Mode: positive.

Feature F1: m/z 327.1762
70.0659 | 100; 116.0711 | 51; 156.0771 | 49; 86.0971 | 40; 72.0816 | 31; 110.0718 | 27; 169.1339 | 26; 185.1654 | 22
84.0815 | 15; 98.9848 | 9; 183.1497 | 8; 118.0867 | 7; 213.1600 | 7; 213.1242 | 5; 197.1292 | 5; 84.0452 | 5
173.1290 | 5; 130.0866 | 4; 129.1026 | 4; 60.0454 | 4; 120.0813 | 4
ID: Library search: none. No confident formula. Small ions: 156.0771 C6H10N3O2+, 118.0867 C5H12NO2+, 116.0711 C5H10NO2+, 110.0718 C5H8N3+, 86.0971 C5H12N+, 84.0815 C5H10N+, 72.0816 C4H10N+, 70.0659 C4H8N+. Observed at 493 s.

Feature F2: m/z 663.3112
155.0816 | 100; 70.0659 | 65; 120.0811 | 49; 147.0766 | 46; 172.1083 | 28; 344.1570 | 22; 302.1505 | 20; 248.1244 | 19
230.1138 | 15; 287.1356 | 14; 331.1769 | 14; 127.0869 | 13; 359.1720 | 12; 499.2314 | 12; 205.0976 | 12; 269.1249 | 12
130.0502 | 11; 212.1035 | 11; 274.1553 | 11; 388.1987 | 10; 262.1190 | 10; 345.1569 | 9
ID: C29H43N8O10+; most likely C29H42N8O10 as [M+H]+. No structure assigned. Confidence 0.84. Observed at 494 s.
Annotated peaks: m/z 302.1505 C16H20N3O3+; m/z 274.1553 C15H20N3O2+; m/z 262.1190 C13H16N3O3+; m/z 248.1244 C9H18N3O5+; m/z 230.1138 C9H16N3O4+; m/z 212.1035 C9H14N3O3+; m/z 205.0976 C11H13N2O2+; m/z 172.1083 C7H14N3O2+; m/z 155.0816 C7H11N2O2+; m/z 147.0766 C5H11N2O3+; m/z 130.0502 C5H8NO3+; m/z 127.0869 C6H11N2O+; m/z 120.0811 C8H10N+; m/z 70.0659 C4H8N+

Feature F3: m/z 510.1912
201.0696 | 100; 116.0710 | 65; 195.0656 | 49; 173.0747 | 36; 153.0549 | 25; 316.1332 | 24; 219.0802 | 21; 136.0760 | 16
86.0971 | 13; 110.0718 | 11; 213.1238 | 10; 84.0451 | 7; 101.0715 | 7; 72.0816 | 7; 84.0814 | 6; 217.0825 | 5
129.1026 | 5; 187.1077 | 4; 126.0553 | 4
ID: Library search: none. Formula candidates: C23H32N3O8S+ (100% of fragment height). Small ions: 116.0710 C5H10NO2+, 110.0718 C5H8N3+, 101.0715 C4H9N2O+, 86.0971 C5H12N+, 84.0814 C5H10N+, 84.0451 C4H6NO+, 72.0816 C4H10N+. Observed at 493 s.

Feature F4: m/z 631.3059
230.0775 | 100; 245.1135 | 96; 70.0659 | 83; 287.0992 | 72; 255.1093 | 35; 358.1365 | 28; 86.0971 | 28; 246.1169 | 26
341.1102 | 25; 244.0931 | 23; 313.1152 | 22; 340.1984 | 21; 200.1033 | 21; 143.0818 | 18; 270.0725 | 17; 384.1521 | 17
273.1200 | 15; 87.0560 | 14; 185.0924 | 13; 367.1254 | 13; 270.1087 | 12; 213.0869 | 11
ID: C25H43N8O11+; most likely C25H42N8O11 as [M+H]+. No structure assigned. Confidence 0.74. Observed at 495 s.
Annotated peaks: m/z 270.0725 C10H12N3O6+; m/z 245.1135 C10H17N2O5+; m/z 244.0931 C9H14N3O5+; m/z 230.0775 C8H12N3O5+; m/z 213.0869 C7H11N5O3+•; m/z 200.1033 C8H14N3O3+; m/z 185.0924 C8H13N2O3+; m/z 143.0818 C6H11N2O2+; m/z 87.0560 C3H7N2O+; m/z 86.0971 C5H12N+; m/z 70.0659 C4H8N+

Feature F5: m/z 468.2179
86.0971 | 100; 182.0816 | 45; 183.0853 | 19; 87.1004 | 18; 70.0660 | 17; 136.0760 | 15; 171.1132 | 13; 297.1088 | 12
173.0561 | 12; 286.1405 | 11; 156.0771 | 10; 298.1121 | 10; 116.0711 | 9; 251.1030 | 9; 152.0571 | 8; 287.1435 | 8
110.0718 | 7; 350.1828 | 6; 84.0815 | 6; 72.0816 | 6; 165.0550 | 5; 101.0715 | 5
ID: C21H31N4O8+; most likely C21H30N4O8 as [M+H]+. No structure assigned. What was isolated is the M+1 isotope of that ion. Confidence 0.92. Observed at 494 s.

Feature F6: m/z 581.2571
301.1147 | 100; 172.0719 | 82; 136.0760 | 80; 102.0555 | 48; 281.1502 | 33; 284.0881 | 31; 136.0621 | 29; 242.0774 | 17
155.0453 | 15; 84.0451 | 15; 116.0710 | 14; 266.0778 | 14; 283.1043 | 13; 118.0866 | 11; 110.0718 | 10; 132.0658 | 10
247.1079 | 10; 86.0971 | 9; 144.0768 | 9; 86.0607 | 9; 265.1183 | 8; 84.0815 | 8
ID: Tentative composition C25H37N6O10+. Confidence 0.82. Observed at 487 s.
Annotated peaks: m/z 284.0881 C11H14N3O6+; m/z 281.1502 C14H21N2O4+; m/z 266.0778 C11H12N3O5+; m/z 247.1079 C13H15N2O3+; m/z 242.0774 C9H12N3O5+; m/z 172.0719 C6H10N3O3+; m/z 155.0453 C6H7N2O3+; m/z 144.0768 C5H10N3O2+; m/z 136.0760 C8H10NO+; m/z 136.0621 C5H6N5+; m/z 132.0658 C5H10NO3+; m/z 118.0866 C5H12NO2+; m/z 116.0710 C5H10NO2+; m/z 110.0718 C5H8N3+; m/z 102.0555 C4H8NO2+; m/z 86.0971 C5H12N+; m/z 86.0607 C4H8NO+; m/z 84.0815 C5H10N+; m/z 84.0451 C4H6NO+
Structure candidates for C25H36N6O10 [M+H]+, most likely first: CC(C)C(NC(=O)C(Cc1ccc(O)cc1)NC(=O)C(CCC(=O)O)NC(=O)CN)C(=O)NC(CC(N)=O)C(=O)O 7%; CC(C)C(NC(=O)C(Cc1ccc(O)cc1)NC(=O)C(CC(N)=O)NC(=O)CNC(=O)C(N)CCC(=O)O)C(=O)O (in silico) 5%; CCCC(NC(=O)C(CC(N)=O)NC(=O)CNC(=O)C(N)CCC(=O)O)C(=O)NC(Cc1ccc(O)cc1)C(=O)O (in silico) 5%; other 83%

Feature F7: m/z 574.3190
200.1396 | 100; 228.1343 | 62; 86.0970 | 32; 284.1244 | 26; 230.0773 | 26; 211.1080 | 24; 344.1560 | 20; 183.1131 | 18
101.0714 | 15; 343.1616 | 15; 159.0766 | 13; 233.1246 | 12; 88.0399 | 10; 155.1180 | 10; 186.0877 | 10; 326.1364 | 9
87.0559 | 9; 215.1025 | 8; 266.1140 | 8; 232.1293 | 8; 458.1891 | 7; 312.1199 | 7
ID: C24H44N7O9+; most likely C24H43N7O9 as [M+H]+. No structure assigned. This scan alone may not settle the call. Confidence 0.83. Observed at 504 s.
Annotated peaks: m/z 458.1891 C18H28N5O9+ loss of C6H16N2; m/z 326.1364 C14H20N3O6+; m/z 312.1199 C13H18N3O6+; m/z 284.1244 C12H18N3O5+; m/z 266.1140 C12H16N3O4+; m/z 233.1246 C8H17N4O4+; m/z 232.1293 C9H18N3O4+; m/z 230.0773 C8H12N3O5+; m/z 211.1080 C10H15N2O3+; m/z 200.1396 C9H18N3O2+; m/z 186.0877 C7H12N3O3+; m/z 183.1131 C9H15N2O2+; m/z 159.0766 C6H11N2O3+; m/z 155.1180 C8H15N2O+; m/z 101.0714 C4H9N2O+; m/z 88.0399 C3H6NO2+; m/z 87.0559 C3H7N2O+; m/z 86.0970 C5H12N+

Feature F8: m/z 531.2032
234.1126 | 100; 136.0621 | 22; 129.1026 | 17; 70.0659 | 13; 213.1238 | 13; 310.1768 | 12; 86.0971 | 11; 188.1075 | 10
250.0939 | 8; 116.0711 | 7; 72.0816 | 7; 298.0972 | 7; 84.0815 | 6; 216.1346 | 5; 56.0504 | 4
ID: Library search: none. No confident formula. Small ions: 116.0711 C5H10NO2+, 86.0971 C5H12N+, 84.0815 C5H10N+, 72.0816 C4H10N+, 70.0659 C4H8N+. Observed at 498 s.

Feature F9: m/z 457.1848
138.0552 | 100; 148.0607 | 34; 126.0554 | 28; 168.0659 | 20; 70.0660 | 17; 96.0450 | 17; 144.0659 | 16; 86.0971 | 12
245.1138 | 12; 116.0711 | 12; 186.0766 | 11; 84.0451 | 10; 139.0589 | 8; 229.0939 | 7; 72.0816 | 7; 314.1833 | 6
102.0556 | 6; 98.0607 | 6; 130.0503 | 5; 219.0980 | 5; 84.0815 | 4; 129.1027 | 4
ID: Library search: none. No confident formula. Small ions: 144.0659 C6H10NO3+, 130.0503 C5H8NO3+, 116.0711 C5H10NO2+, 102.0556 C4H8NO2+, 98.0607 C5H8NO+, 96.0450 C5H6NO+, 86.0971 C5H12N+, 84.0451 C4H6NO+, 72.0816 C4H10N+, 70.0660 C4H8N+. Observed at 486 s.

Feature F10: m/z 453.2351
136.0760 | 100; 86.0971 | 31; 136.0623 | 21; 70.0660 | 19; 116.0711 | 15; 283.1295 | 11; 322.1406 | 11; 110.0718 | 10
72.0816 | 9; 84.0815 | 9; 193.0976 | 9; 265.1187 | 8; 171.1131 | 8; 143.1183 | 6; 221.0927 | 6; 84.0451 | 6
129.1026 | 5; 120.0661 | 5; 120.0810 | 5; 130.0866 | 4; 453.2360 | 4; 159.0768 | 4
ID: Tentative composition C21H33N4O7+. Confidence 0.57. Observed at 491 s.
Annotated peaks: m/z 453.2360 precursor; m/z 322.1406 C15H20N3O5+ loss of C6H13NO2; m/z 283.1295 C13H19N2O5+ loss of C8H14N2O2; m/z 265.1187 C13H17N2O4+ loss of C8H16N2O3; m/z 221.0927 C11H13N2O3+; m/z 193.0976 C10H13N2O2+; m/z 171.1131 C8H15N2O2+; m/z 159.0768 C6H11N2O3+; m/z 143.1183 C7H15N2O+; m/z 136.0760 C8H10NO+; m/z 130.0866 C6H12NO2+; m/z 129.1026 C6H13N2O+; m/z 120.0810 C8H10N+; m/z 120.0661 C4H10NO3+; m/z 116.0711 C5H10NO2+; m/z 110.0718 C5H8N3+; m/z 86.0971 C5H12N+; m/z 84.0815 C5H10N+; m/z 84.0451 C4H6NO+; m/z 72.0816 C4H10N+; m/z 70.0660 C4H8N+

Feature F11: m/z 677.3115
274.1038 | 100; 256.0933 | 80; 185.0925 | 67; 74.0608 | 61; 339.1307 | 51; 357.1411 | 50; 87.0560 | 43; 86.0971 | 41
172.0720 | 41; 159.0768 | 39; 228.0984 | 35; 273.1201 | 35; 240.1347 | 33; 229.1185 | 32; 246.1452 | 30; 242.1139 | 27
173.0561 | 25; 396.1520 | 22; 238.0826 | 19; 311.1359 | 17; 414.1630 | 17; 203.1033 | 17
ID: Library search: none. No confident formula. Small ions: 173.0561 C6H9N2O4+, 172.0720 C6H10N3O3+, 159.0768 C6H11N2O3+, 87.0560 C3H7N2O+, 86.0971 C5H12N+, 74.0608 C3H8NO+. Observed at 492 s.

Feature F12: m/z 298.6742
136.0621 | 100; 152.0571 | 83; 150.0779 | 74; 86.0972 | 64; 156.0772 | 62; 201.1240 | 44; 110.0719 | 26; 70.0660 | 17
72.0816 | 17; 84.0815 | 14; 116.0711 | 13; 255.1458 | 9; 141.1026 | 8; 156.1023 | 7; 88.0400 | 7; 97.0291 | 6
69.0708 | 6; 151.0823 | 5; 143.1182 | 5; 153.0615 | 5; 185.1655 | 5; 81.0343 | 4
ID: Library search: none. No confident formula. Small ions: 97.0291 C5H5O2+, 88.0400 C3H6NO2+, 86.0972 C5H12N+, 84.0815 C5H10N+, 72.0816 C4H10N+, 70.0660 C4H8N+, 69.0708 C5H9+. Observed at 503 s.

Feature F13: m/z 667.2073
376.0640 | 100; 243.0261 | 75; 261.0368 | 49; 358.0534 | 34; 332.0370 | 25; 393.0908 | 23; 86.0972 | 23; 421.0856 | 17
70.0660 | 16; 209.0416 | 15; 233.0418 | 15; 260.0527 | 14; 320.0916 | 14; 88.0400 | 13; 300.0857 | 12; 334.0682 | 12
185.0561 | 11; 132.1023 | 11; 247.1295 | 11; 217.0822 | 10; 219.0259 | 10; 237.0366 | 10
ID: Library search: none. No confident formula. Small ions: 88.0400 C3H6NO2+, 86.0972 C5H12N+, 70.0660 C4H8N+. Observed at 494 s.

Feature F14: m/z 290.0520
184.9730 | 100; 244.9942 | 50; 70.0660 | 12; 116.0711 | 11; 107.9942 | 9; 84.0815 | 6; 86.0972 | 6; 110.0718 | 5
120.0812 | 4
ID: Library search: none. Formula candidates: C11H16NO4S2+ (81% of fragment height). Neutral losses: C2H7N to 244.9942. Small ions: 116.0711 C5H10NO2+, 86.0972 C5H12N+, 84.0815 C5H10N+, 70.0660 C4H8N+. Observed at 489 s.

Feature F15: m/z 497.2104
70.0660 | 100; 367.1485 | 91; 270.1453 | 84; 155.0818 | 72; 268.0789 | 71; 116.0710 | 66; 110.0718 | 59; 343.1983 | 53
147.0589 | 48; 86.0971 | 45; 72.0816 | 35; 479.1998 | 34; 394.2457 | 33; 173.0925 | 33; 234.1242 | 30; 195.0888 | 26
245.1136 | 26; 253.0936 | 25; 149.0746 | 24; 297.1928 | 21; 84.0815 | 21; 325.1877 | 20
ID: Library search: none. No confident formula. Neutral losses: H2O to 479.1998. Small ions: 173.0925 C7H13N2O3+, 116.0710 C5H10NO2+, 110.0718 C5H8N3+, 86.0971 C5H12N+, 84.0815 C5H10N+, 72.0816 C4H10N+, 70.0660 C4H8N+. Observed at 489 s.

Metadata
Organism or sample type: Mus musculus
Mass spectrometer: Q-Exactive
Study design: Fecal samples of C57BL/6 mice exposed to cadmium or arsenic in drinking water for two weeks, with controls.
Run details: strain: C57BL/6; time: 2 weeks exposure; material: feces; method: nanoLC Q-Exactive positive DDA; medium: drinking water
Title: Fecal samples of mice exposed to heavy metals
